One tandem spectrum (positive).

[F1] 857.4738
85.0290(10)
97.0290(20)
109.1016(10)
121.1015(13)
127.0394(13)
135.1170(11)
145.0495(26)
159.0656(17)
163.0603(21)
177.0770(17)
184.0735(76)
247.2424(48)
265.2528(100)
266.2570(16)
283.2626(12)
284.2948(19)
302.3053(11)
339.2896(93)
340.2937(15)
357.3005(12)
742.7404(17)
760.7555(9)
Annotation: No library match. Formula: undetermined. Fragments with one fitting formula: 135.1170 C10H15+, 121.1015 C9H13+, 109.1016 C8H13+, 85.0290 C4H5O2+. RT = 15.0 min

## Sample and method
Species: Nostoc punctiforme
MS platform: Q Exactive
Preparation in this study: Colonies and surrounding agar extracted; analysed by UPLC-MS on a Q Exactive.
Genotype: pks2 knockout
Extract: colony and surrounding agar
Strain: ATCC 29133 (PCC 73102)
Project: Nostoc punctiforme ATCC 29133
Repository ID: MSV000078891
